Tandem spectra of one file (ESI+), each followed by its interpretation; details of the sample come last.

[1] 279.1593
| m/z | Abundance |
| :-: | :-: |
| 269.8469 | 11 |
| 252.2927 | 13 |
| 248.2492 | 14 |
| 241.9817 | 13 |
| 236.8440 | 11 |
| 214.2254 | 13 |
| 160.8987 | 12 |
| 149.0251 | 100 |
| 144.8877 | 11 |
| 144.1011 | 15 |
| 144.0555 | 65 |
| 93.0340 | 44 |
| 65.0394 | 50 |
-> Likely formula C16H22O4 ([M+H]+, ion C16H23O4+). Much of the strong signal is not assigned to this ion. RT 207 s.

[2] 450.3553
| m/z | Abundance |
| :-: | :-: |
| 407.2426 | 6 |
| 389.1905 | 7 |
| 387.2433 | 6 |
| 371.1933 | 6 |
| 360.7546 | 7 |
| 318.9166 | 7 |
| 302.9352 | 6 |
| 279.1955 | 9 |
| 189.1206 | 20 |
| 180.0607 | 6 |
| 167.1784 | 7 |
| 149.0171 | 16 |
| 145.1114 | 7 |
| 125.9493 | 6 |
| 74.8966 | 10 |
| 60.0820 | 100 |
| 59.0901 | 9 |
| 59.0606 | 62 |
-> By mass alone: 167.1784 C12H23+, 59.0606 C2H7N2+. RT 207 s.

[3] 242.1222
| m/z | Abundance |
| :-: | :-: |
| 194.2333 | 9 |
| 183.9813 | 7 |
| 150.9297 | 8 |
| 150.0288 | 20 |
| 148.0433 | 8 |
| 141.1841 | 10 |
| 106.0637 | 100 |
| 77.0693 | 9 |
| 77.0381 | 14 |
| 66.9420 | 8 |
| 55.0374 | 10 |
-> By mass alone: 77.0381 C6H5+. RT 208 s.

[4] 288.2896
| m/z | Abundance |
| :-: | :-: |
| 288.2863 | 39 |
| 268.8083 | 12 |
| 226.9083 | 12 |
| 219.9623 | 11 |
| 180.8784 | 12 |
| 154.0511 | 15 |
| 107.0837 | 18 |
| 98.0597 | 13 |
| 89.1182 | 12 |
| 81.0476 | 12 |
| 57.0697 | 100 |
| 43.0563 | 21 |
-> Ion formula probably C17H38NO2+. RT 231 s.

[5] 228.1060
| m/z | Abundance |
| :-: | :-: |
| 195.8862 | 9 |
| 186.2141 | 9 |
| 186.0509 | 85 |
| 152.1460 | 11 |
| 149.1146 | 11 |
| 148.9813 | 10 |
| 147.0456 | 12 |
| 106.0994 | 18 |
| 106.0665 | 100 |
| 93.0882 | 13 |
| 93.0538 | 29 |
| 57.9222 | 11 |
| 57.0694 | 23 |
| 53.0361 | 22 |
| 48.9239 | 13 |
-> Ion formula probably C11H18NO2S+. This spectrum alone may not be enough to confirm it. Much of the strong signal is not assigned to this ion. RT 247 s.

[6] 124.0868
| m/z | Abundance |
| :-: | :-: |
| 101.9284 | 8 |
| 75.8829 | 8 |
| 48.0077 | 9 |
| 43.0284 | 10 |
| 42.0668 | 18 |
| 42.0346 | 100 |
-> Likely formula C6H9N3 ([M+H]+, ion C6H10N3+). A better scan would help confirm this. RT 248 s.
Chance of each structure for C6H9N3 [M+H]+: 2-amino-4,6-dimethylpyrimidine, Cc1cc(C)nc(N)n1: 0.28; 2,5-dimethylpyrimidin-4-amine, Cc1ncc(C)c(N)n1: 0.05; other: 0.67
Peak formulas, by exact mass: 42.0346: C2H4N+ loss of C4H6N2

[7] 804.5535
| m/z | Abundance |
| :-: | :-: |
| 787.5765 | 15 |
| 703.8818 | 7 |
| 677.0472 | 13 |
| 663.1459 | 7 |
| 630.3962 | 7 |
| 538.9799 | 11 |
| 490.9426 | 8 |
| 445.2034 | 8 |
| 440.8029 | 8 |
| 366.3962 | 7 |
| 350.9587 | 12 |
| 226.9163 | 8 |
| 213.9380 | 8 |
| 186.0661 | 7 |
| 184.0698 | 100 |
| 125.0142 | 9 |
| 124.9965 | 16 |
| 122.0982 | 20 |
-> Ion formula C46H79NO8P+; adduct and structure open. RT 270 s.

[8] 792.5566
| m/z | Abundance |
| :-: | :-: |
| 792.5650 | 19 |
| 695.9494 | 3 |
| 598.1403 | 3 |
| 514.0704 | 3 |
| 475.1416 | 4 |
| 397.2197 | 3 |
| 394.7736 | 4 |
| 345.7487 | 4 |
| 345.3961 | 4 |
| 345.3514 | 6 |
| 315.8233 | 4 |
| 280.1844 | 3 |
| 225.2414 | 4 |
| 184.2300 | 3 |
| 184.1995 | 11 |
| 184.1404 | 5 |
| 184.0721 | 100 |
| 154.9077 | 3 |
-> Ion formula probably C45H79NO8P+. A better scan would help confirm this. RT 272 s.
Peak formulas, by exact mass: 345.3514: C25H45+; 184.0721: C5H15NO4P+

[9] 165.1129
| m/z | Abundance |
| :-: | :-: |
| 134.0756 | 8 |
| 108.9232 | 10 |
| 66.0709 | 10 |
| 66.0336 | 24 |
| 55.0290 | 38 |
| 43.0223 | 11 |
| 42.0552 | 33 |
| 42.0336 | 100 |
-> By mass alone: 66.0336 C4H4N+, 55.0290 C2H3N2+, 42.0336 C2H4N+. RT 281 s.

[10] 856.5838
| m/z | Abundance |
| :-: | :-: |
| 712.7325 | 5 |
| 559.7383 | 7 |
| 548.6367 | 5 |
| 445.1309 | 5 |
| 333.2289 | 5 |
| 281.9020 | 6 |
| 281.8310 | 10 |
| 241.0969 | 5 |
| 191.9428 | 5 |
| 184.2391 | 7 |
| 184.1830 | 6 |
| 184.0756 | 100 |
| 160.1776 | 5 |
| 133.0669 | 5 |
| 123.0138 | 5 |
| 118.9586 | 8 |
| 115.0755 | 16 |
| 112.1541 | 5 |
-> Likely formula C50H82NO8P ([M+H]+, ion C50H83NO8P+). RT 281 s.
Peak formulas, by exact mass: 184.0756: C12H10NO+; 115.0755: C6H11O2+

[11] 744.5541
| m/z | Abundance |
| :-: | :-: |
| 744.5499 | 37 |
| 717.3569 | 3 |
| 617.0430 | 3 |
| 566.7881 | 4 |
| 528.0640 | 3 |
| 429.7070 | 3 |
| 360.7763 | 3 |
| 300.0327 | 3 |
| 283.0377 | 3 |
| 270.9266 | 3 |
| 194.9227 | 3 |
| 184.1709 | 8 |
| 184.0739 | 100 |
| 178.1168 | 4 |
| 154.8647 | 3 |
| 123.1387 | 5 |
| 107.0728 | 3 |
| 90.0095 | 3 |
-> Ion formula C41H79NO8P+; adduct and structure open. RT 282 s.

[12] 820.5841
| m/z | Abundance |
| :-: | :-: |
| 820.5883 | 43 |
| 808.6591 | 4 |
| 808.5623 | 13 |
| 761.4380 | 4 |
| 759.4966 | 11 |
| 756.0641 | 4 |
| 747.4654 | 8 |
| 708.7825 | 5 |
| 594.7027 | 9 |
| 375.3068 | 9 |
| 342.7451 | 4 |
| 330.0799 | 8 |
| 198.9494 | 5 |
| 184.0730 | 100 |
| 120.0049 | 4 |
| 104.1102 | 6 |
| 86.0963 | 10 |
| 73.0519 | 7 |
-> Ion formula probably C47H83NO8P+. Likely class: Glycerophospholipids. RT 306 s.
Peak formulas, by exact mass: 820.5883: C47H83NO8P+ precursor; 184.0730: C5H15NO4P+; 86.0963: C5H12N+

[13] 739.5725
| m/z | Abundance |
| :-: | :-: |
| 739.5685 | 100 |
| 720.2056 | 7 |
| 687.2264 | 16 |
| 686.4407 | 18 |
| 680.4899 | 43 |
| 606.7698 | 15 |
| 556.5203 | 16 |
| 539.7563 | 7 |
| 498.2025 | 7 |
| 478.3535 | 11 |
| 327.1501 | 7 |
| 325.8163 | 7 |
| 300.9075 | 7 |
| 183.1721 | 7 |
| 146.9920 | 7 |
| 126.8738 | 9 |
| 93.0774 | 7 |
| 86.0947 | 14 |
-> Ion formula probably C40H81N2NaO6P+. RT 306 s.

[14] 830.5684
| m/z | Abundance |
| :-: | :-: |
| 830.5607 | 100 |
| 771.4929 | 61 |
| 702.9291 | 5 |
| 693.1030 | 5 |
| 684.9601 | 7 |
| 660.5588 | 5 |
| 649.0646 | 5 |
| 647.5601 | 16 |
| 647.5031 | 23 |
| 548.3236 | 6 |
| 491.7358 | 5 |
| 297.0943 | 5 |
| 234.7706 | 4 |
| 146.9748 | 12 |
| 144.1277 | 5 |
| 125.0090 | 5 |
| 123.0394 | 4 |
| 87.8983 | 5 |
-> Ion formula probably C46H82NNaO8P+. Likely class: Glycerophospholipids. RT 308 s.
Peak formulas, by exact mass: 830.5607: C46H82NNaO8P+ precursor; 771.4929: C43H73NaO8P+ loss of C3H9N; 647.5601: C41H75O5+ loss of C5H7NNaO3P; 647.5031: C43H67O4+ loss of C3H15NNaO4P

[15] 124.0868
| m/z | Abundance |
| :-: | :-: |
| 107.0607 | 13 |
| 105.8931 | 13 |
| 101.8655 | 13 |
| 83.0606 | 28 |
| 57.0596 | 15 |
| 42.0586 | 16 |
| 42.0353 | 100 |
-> Ion formula probably C6H10N3+. This spectrum alone may not be enough to confirm it. RT 308 s.

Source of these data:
Organism or sample type: Rattus norvegicus
Group: pooled sample per diet group
Treatment: resistant starch (high-amylose starch)
Method: lipidomics CSH MS/MS positive
Material: plasma
Dataset: Metabolomics Workbench ST000343 - GNPS - Modification of metabolites by gut microbiota in response to diet
Tags: Metabolomics Workbench, ST000343, Case-Control (3 groups)
Accession: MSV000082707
